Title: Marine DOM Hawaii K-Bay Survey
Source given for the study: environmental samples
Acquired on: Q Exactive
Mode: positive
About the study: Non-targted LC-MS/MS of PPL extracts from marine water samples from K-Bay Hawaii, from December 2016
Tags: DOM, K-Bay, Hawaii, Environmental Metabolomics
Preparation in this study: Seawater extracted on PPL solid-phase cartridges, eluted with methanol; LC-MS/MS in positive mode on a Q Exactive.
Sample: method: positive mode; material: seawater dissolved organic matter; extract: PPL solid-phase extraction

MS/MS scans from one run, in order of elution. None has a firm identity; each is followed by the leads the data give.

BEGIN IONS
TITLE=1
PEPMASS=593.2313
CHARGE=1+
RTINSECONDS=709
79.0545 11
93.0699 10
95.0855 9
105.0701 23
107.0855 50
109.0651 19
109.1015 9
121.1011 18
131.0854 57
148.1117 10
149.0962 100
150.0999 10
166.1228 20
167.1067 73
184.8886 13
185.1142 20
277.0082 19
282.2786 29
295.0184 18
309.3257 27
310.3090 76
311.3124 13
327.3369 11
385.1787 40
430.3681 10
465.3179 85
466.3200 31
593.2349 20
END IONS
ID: By mass alone: 148.1117 C10H14N+, 131.0854 C10H11+, 121.1011 C9H13+, 109.1015 C8H13+, 107.0855 C8H11+, 105.0701 C8H9+, 95.0855 C7H11+, 93.0699 C7H9+, 79.0545 C6H7+.

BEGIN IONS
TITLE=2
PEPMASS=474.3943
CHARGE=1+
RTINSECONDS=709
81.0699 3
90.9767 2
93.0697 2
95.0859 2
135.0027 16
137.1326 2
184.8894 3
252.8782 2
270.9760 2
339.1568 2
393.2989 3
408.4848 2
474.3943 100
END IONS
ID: By mass alone: 137.1326 C10H17+, 95.0859 C7H11+, 93.0697 C7H9+, 81.0699 C6H9+.

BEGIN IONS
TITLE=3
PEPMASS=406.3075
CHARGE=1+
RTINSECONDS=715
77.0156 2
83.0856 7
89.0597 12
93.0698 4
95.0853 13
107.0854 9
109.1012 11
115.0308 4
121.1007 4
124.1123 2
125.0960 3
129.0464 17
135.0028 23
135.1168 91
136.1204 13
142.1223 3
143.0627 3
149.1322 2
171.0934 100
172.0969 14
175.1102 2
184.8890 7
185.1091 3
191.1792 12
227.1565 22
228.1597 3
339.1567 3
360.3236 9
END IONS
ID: By mass alone: 135.1168 C10H15+, 109.1012 C8H13+, 107.0854 C8H11+, 95.0853 C7H11+, 89.0597 C4H9O2+, 83.0856 C6H11+. Formula candidates: C21H45NO4P+ (score 0.33, explains 79%).

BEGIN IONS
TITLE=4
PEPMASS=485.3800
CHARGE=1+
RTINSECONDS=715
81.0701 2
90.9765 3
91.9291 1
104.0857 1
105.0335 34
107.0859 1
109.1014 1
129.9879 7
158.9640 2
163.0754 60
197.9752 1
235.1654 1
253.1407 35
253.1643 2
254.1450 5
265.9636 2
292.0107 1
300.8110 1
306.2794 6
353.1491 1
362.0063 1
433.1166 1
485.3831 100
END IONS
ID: Likely formula C26H54O6 ([M+Na]+, ion C26H54NaO6+). Another ion of the same compound would help confirm this. Confidence 0.73.
Peaks: 105.0335 = C7H5O+; 485.3831 = C26H54NaO6+ precursor

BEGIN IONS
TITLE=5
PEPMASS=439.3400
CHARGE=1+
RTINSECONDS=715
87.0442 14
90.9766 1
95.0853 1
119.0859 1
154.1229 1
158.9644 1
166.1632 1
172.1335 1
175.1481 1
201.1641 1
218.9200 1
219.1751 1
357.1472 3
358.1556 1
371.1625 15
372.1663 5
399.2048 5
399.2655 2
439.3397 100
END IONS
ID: Best ion formula, uncertain: C24H48NaO5+. Another ion of the same compound would help confirm this.

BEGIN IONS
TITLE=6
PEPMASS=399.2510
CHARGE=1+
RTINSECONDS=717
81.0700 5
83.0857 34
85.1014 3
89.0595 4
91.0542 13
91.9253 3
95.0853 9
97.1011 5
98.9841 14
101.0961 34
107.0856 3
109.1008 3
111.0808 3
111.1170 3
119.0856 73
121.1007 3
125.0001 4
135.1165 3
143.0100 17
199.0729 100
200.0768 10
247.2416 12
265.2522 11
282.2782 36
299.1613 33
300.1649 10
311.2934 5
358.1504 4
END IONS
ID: [M+H]+ of C18H39O7P; a weak lead is Tri(butoxyethyl)phosphate, CCCCOCCOP(=O)(OCCOCCCC)OCCOCCCC or something close to it. Confidence 0.68.
Ranked candidates for C18H39O7P [M+H]+: Tri(butoxyethyl)phosphate, CCCCOCCOP(=O)(OCCOCCCC)OCCOCCCC (0.10); none of these (0.90)
Peaks: 81.0700 = C6H9+; 83.0857 = C6H11+; 89.0595 = C4H9O2+; 91.0542 = C7H7+; 95.0853 = C7H11+; 97.1011 = C7H13+; 98.9841 = H4O4P+; 101.0961 = C6H13O+; 119.0856 = C9H11+; 143.0100 = C2H8O5P+; 199.0729 = C6H16O5P+; 299.1613 = C12H28O6P+

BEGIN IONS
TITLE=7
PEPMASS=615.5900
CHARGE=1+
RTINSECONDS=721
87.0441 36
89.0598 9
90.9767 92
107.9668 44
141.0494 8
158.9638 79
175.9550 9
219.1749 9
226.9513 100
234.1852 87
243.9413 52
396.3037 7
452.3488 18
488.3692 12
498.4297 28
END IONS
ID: By mass alone: 89.0598 C4H9O2+, 87.0441 C4H7O2+.

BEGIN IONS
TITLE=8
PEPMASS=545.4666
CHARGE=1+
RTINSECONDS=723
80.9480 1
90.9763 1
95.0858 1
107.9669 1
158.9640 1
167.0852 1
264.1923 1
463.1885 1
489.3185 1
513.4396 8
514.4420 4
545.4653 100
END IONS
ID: Neutral losses: CH4O to 513.4396. By mass alone: 95.0858 C7H11+.

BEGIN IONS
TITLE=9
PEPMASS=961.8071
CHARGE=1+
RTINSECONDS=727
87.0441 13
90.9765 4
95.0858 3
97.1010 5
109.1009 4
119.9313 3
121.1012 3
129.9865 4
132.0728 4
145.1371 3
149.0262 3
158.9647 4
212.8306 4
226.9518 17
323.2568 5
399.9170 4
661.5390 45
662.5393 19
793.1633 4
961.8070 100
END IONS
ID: By mass alone: 121.1012 C9H13+, 109.1009 C8H13+, 97.1010 C7H13+, 95.0858 C7H11+, 87.0441 C4H7O2+.

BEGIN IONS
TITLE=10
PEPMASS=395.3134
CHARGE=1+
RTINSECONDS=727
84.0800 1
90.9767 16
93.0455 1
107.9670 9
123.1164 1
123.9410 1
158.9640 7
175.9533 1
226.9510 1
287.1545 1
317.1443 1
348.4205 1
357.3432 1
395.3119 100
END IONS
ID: Ion formula C22H44NaO4+; adduct and structure open. Another ion of the same compound would help confirm this.

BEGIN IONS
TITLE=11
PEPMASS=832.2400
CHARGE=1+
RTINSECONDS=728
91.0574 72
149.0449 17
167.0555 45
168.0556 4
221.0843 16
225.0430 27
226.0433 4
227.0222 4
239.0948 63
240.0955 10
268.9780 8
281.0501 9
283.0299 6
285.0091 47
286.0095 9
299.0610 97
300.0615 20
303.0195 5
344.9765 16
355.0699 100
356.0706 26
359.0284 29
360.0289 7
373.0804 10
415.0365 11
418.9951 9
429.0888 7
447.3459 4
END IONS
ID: Likely siloxane background ion. Confidence 0.95.

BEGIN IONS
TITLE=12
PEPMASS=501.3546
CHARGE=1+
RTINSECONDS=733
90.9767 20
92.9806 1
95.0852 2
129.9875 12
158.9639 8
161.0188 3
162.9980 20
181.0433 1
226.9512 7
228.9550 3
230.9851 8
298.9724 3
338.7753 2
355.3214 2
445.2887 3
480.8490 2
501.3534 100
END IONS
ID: Best ion formula, uncertain: C29H50NaO5+. Another ion of the same compound would help confirm this.

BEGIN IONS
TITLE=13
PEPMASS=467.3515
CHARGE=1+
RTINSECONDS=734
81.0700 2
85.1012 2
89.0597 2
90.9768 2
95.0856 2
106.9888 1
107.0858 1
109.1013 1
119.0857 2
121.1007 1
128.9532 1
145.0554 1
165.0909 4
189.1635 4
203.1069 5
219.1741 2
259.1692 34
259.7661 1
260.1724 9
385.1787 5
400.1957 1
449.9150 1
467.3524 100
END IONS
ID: By mass alone: 119.0857 C9H11+, 95.0856 C7H11+, 89.0597 C4H9O2+. Formula candidates: C31H47O3+ (score 0.35, explains 66%).

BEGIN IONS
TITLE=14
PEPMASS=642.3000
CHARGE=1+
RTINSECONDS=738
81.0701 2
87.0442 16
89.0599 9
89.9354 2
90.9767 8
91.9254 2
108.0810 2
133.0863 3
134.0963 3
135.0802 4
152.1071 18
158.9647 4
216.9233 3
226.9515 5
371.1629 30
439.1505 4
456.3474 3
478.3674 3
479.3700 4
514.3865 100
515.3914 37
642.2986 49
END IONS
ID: By mass alone: 89.0599 C4H9O2+, 87.0442 C4H7O2+.

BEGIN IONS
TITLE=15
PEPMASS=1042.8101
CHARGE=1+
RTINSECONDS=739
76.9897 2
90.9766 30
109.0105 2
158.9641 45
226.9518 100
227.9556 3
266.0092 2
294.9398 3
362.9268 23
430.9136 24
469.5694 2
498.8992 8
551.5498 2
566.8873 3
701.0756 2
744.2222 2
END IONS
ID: Reads as salt cluster ion (C15H11O26F6Na14+). Confidence 0.90.

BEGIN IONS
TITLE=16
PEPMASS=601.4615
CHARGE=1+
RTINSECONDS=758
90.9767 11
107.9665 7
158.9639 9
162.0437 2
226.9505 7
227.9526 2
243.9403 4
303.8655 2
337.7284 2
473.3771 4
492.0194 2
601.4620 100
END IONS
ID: Best ion formula, uncertain: C32H66NaO8+. Another ion of the same compound would help confirm this.

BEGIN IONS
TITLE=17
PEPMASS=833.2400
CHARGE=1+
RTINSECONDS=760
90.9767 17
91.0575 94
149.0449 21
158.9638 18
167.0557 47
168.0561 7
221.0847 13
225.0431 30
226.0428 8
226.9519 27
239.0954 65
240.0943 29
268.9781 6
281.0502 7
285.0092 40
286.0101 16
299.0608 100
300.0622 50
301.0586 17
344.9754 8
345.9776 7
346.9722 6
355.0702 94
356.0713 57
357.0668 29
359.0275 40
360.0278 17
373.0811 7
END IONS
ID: Likely siloxane background ion. Confidence 0.95.

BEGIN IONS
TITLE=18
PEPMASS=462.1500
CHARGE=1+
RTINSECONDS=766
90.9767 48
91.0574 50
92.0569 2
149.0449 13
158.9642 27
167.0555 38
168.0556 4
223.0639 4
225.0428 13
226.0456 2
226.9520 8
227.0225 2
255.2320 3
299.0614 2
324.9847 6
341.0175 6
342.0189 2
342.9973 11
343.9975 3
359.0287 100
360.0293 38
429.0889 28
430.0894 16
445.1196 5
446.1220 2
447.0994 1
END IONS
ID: Likely siloxane background ion. Confidence 0.95.

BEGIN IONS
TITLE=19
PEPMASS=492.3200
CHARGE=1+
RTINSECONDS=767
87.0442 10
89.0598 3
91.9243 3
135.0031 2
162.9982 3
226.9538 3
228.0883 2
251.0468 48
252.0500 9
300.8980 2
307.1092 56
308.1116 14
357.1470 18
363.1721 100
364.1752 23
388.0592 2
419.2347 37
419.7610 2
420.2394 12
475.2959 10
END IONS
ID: [M+NH4]+ of C28H43O4P; best candidate, uncertain: bis(2,4-ditert-butylphenyl) hydrogen phosphate, CC(C)(C)c1ccc(OP(=O)(O)Oc2ccc(C(C)(C)C)cc2C(C)(C)C)c(C(C)(C)C)c1. Class: Organic phosphoric acids and derivatives. Confidence 0.63.
Ranked candidates for C28H43O4P [M+NH4]+: bis(2,4-ditert-butylphenyl) hydrogen phosphate, CC(C)(C)c1ccc(OP(=O)(O)Oc2ccc(C(C)(C)C)cc2C(C)(C)C)c(C(C)(C)C)c1 (0.63); bis(2,6-ditert-butylphenyl) hydrogen phosphate, CC(C)(C)c1cccc(C(C)(C)C)c1OP(=O)(O)Oc1c(C(C)(C)C)cccc1C(C)(C)C (0.04); bis(3,5-ditert-butylphenyl) hydrogen phosphate, CC(C)(C)c1cc(OP(=O)(O)Oc2cc(C(C)(C)C)cc(C(C)(C)C)c2)cc(C(C)(C)C)c1 (0.03); none of these (0.30)
Peaks: 251.0468 = C12H12O4P+; 307.1092 = C16H20O4P+; 363.1721 = C20H28O4P+; 419.2347 = C24H36O4P+ (C4H11N lost); 475.2959 = C28H44O4P+ (NH3 lost)
